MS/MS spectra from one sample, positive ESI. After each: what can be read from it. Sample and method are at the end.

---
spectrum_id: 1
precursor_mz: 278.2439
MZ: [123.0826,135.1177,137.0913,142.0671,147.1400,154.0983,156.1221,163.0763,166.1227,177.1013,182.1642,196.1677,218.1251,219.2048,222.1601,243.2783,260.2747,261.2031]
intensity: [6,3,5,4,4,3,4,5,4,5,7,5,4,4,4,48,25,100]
Best ion formula, uncertain: C16H33NNaO+. This ion alone may not settle the call. Much of the strong signal is not assigned to this ion. Retention time: 1408 s.

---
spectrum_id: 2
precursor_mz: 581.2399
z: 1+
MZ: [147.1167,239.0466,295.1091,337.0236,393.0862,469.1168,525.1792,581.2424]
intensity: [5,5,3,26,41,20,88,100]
Losses from the precursor: C4H8 to 525.1792. By mass alone: 147.1167 C11H15+. Tentative formulas, best first: C29H43O8P2+, score 0.19. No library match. Retention time: 1408 s.

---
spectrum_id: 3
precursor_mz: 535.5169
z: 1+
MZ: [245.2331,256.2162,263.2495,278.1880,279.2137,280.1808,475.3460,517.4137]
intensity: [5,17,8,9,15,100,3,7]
Best ion formula, uncertain: C34H67N2O2+. This ion alone may not settle the call. Retention time: 1411 s.

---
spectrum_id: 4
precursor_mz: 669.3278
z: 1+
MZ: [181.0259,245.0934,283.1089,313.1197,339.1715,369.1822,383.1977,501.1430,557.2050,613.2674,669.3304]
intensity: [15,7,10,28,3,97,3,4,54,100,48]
Losses from the precursor: C4H8 to 613.2674. Tentative formulas, best first: C41H46N2NaO5+, score 0.14. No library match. Retention time: 1414 s.

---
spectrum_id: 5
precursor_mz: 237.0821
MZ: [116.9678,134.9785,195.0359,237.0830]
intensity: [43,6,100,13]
Likely calcium adduct ion: CaC8H21O3S+. (p = 0.93). Retention time: 1416 s.

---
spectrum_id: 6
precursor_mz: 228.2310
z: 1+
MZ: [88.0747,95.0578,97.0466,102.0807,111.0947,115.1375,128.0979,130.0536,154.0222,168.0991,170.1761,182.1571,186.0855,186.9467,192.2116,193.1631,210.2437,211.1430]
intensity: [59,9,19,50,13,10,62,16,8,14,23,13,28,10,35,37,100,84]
Best ion formula, uncertain: C14H30NO+. Much of the strong signal is not assigned to this ion. Retention time: 1421 s.

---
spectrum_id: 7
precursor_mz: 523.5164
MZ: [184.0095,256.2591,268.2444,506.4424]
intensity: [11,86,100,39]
Best ion formula, uncertain: C33H67N2O2+. A better scan would help confirm this. Much of the strong signal is not assigned to this ion. Retention time: 1425 s.

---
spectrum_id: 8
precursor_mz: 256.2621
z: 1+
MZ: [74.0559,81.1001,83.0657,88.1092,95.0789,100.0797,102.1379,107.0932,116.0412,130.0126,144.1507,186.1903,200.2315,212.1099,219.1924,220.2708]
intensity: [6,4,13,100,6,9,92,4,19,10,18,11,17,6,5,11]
Best ion formula, uncertain: C16H34NO+. Much of the strong signal is not assigned to this ion. Retention time: 1429 s.

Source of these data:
Sample origin: Homo sapiens
Acquired on: LTQ Orbitrap Velos
Preparation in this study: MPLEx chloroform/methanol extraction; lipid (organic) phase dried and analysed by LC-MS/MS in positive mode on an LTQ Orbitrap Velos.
Run details: treatment: mock infection; time: 12 hours; method: lipidomics, positive mode; material: Calu-3 2B4 cells
Study: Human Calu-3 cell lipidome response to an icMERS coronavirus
